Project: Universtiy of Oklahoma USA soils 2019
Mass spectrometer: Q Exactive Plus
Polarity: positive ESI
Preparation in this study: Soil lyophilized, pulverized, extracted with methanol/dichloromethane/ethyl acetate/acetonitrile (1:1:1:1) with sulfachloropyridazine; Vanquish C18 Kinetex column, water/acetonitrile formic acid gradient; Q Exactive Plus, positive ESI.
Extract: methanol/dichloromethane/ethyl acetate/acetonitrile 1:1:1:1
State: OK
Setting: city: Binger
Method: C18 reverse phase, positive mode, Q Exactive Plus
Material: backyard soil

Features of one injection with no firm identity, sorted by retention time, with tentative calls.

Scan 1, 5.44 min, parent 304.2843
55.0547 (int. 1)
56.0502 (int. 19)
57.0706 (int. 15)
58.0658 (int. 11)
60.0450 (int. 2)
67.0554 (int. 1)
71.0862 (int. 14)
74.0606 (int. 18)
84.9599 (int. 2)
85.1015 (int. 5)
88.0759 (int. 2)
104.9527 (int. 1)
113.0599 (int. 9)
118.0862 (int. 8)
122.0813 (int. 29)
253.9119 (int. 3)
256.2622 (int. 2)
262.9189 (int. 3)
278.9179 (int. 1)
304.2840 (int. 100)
Likely formula C17H37NO3 ([M+H]+, ion C17H38NO3+). (p = 0.82).
Possible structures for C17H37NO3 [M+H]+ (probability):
  N,N-bis(2-hydroxyethyl)tridecan-1-amine oxide, CCCCCCCCCCCCC[N+]([O-])(CCO)CCO 0.49
  other 0.51
Assigned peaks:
  55.0547 = C4H7+
  56.0502 = C3H6N+
  57.0706 = C4H9+
  58.0658 = C3H8N+
  60.0450 = C2H6NO+
  71.0862 = C5H11+
  74.0606 = C3H8NO+
  85.1015 = C6H13+
  88.0759 = C4H10NO+
  113.0599 = C6H9O2+
  118.0862 = C5H12NO2+
  122.0813 = C4H12NO3+
  304.2840 = precursor

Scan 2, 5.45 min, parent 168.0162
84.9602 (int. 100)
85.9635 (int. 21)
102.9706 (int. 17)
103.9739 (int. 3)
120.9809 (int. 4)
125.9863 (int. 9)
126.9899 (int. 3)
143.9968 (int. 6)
Reads as inorganic or metal-containing ion. (p = 0.80)

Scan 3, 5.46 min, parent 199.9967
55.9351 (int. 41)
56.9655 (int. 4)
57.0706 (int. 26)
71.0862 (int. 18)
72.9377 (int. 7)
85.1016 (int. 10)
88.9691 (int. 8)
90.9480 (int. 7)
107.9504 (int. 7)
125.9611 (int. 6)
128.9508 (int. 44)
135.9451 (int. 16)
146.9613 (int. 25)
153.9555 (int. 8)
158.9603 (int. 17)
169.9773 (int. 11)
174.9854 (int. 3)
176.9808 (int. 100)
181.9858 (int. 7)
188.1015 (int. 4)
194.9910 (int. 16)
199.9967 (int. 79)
Reads as inorganic or metal-containing ion. (p = 0.80)

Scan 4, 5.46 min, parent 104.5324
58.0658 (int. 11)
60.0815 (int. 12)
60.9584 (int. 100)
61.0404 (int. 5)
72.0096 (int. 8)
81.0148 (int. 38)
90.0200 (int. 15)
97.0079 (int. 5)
No annotation.

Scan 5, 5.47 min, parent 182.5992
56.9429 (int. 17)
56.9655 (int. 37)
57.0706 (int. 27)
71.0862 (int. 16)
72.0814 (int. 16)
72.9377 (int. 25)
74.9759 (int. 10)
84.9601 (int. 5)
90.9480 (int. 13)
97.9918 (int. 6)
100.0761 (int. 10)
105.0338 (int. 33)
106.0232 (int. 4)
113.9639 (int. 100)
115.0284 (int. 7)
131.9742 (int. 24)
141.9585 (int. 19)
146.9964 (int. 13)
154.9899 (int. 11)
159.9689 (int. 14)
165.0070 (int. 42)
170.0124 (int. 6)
Unknown.

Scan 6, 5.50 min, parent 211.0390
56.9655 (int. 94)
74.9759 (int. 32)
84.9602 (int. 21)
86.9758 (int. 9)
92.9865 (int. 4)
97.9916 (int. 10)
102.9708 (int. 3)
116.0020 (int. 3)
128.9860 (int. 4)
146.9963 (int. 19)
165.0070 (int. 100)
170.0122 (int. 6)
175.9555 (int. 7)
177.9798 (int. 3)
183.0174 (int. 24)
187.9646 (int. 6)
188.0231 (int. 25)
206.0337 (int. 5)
Probably not a sample metabolite as such: calcium adduct ion, CaC8H10N3Na+. (p = 0.71)

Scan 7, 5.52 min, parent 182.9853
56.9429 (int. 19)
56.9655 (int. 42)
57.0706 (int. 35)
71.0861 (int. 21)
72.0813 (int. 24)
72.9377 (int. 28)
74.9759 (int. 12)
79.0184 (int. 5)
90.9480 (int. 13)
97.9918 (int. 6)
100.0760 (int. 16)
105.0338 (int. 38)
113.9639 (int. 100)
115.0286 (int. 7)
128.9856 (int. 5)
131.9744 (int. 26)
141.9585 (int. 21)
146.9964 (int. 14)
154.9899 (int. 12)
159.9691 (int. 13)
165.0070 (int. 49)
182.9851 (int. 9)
Probably not a sample metabolite as such: iron adduct ion, FeC5H7N2O2+. (p = 0.90)

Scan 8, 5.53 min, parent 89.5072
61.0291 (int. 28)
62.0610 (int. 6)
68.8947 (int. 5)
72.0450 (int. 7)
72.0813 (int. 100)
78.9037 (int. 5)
No confident match or formula.
